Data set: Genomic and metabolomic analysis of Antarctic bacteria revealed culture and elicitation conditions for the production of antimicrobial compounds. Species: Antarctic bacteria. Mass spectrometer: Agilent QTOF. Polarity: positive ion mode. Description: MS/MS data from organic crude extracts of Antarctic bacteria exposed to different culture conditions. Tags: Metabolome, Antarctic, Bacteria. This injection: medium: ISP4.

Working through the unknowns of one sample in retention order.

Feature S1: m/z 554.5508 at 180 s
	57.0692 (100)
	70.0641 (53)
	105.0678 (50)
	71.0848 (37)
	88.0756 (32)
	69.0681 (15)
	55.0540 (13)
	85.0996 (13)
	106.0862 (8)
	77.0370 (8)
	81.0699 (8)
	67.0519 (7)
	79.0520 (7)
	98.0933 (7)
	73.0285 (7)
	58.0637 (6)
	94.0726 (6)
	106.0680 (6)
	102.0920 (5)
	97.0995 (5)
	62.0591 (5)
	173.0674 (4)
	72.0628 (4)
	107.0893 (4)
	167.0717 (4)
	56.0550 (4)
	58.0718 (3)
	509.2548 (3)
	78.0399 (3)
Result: Best ion formula, uncertain: C35H72NO3+.
Peak assignments: 97.0995 C7H13+; 85.0996 C6H13+; 81.0699 C6H9+; 77.0370 C6H5+; 73.0285 C3H5O2+; 71.0848 C5H11+; 69.0681 C5H9+; 57.0692 C4H9+; 55.0540 C4H7+

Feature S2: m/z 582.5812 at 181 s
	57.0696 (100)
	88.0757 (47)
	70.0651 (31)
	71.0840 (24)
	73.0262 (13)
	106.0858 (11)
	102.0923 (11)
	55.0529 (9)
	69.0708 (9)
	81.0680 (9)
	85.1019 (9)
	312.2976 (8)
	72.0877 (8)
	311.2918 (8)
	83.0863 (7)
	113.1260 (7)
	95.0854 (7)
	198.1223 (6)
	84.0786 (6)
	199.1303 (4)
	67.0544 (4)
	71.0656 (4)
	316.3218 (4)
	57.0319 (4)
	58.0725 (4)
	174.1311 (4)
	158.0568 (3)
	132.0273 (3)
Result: Formula candidates: C37H76NO3+ (77% of fragment height). If right, neutral C37H75NO3, [M+H]+. Assuming C37H76NO3+: peaks explained: 311.2918 C20H39O2+, 199.1303 C11H19O3+, 106.0858 C4H12NO2+, 102.0923 C5H12NO+, 95.0854 C7H11+, 88.0757 C4H10NO+, 85.1019 C6H13+, 83.0863 C6H11+, 81.0680 C6H9+, 71.0840 C5H11+, 70.0651 C4H8N+, 69.0708 C5H9+, 67.0544 C5H7+, 57.0696 C4H9+, 55.0529 C4H7+. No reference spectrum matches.

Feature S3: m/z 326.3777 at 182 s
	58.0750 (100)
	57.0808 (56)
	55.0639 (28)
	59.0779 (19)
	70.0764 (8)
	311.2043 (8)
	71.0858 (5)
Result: Best ion formula, uncertain: C22H48N+. A better scan would help confirm this. Much of the strong signal is not assigned to this ion.

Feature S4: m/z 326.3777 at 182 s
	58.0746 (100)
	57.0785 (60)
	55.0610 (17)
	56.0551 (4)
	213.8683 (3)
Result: Best ion formula, uncertain: C22H48N+. A better scan would help confirm this. Much of the strong signal is not assigned to this ion.

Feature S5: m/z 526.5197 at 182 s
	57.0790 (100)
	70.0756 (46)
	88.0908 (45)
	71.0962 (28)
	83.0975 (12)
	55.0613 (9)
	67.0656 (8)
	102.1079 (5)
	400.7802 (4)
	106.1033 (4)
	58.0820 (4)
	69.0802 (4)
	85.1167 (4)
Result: Ion formula C33H68NO3+; adduct and structure open. A better scan would help confirm this. Much of the strong signal is not assigned to this ion.

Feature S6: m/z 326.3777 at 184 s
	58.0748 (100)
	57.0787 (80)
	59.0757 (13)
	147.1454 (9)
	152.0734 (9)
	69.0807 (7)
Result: Best ion formula, uncertain: C22H48N+. A better scan would help confirm this. Much of the strong signal is not assigned to this ion.

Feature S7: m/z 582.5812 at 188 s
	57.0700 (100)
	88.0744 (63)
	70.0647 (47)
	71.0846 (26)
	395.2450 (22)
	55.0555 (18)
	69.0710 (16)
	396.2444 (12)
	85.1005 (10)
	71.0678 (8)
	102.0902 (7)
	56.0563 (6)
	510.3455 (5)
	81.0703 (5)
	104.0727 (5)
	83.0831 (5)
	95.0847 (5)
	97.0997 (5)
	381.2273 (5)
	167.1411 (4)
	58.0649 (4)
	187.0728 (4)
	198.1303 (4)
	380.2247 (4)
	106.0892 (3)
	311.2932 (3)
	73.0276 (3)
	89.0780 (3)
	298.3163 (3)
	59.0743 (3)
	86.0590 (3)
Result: Formula candidates: C37H76NO3+ (70% of fragment height). If right, neutral C37H75NO3, [M+H]+. Assuming C37H76NO3+: main product ions: 167.1411 C11H19O+, 102.0902 C5H12NO+, 97.0997 C7H13+, 95.0847 C7H11+, 88.0744 C4H10NO+, 85.1005 C6H13+, 81.0703 C6H9+, 71.0846 C5H11+, 70.0647 C4H8N+, 69.0710 C5H9+, 57.0700 C4H9+, 55.0555 C4H7+. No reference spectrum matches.

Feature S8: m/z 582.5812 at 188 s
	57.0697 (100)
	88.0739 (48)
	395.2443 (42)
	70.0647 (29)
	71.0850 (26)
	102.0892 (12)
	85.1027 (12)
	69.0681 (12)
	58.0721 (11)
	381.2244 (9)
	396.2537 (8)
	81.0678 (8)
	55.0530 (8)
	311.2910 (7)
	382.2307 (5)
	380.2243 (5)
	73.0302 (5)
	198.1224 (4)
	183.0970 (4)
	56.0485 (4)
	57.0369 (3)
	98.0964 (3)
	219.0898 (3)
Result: Fragments with one fitting formula: 88.0739 C4H10NO+, 71.0850 C5H11+, 70.0647 C4H8N+, 69.0681 C5H9+, 57.0697 C4H9+, 55.0530 C4H7+. Often a marker: 70.0647 (proline immonium); isomers are possible. Formula: undetermined. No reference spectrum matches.
